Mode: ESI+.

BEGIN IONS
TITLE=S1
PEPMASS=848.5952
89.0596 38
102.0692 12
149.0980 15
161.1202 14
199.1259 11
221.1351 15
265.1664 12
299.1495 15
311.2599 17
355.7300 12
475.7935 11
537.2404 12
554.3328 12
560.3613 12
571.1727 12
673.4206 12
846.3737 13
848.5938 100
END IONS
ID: Low-mass fragments fit 89.0596 C4H9O2+. Possible markers: 89.0596 (polyethylene glycol unit). Observed at 320 s.

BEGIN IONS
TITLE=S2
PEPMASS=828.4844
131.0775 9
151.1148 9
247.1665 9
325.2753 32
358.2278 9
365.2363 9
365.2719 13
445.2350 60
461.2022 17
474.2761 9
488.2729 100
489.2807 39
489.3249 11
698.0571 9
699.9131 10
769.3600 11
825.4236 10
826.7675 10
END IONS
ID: No annotation. Observed at 342 s.

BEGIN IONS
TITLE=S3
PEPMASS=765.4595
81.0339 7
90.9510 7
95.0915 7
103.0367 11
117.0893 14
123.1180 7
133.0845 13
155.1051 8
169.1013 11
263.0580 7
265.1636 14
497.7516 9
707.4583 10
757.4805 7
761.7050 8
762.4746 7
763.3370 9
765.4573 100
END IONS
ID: Ion formula probably C36H70NaO15+. Another ion of the same compound would help confirm this. Observed at 306 s.

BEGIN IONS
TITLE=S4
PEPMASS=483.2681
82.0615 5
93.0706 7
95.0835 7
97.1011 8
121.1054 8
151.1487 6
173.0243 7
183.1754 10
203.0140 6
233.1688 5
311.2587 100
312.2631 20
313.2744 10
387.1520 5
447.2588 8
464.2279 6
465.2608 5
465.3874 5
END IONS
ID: Low-mass fragments fit 151.1487 C11H19+, 97.1011 C7H13+, 93.0706 C7H9+. Observed at 313 s.

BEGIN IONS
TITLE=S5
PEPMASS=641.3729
85.0270 9
87.0826 8
137.1336 8
145.0503 41
313.1784 16 C20H25O3+
313.2760 13
317.2642 10
331.1938 16
345.2185 12 C25H29O+
369.2626 32 C21H37O5+
370.2643 9
387.2708 100 C21H39O6+
388.2811 25
443.2994 8 C24H43O7+
479.3174 8 C24H47O9+
593.3910 9
620.3002 8
639.3839 9
END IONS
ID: Ion formula probably C30H57O14+. Observed at 327 s.
Ranked candidates for C30H56O14 [M+H]+: CCC(C)CCCCCCCCCCC(=O)OCC1OC(OCC(O)CO)C(O)C(OC2OC(CO)C(O)C(O)C2O)C1O 0.10; none of these 0.90

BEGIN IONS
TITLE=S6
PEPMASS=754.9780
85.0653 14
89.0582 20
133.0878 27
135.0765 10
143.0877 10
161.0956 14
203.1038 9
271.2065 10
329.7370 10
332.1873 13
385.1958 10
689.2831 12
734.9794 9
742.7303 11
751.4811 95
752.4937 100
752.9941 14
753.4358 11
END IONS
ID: Low-mass fragments fit 85.0653 C5H9O+. Observed at 302 s.

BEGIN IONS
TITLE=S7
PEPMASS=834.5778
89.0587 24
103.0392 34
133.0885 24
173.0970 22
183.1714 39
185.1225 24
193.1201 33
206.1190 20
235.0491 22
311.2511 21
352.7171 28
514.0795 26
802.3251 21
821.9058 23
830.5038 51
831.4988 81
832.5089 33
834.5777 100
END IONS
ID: Low-mass fragments fit 103.0392 C4H7O3+, 89.0587 C4H9O2+. Possible markers: 89.0587 (polyethylene glycol unit). Observed at 304 s.

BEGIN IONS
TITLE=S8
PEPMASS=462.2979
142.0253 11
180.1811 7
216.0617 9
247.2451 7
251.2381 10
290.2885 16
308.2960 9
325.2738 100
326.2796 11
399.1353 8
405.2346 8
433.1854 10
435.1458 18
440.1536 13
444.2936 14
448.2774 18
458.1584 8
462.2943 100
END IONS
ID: Not annotated. Observed at 345 s.

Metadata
Sample origin: Homo sapiens
Instrument: maXis
Study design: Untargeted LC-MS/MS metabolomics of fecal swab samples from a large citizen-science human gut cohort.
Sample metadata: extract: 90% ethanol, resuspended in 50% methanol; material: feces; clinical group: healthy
Project: AmericanGut3K dataset
Accession: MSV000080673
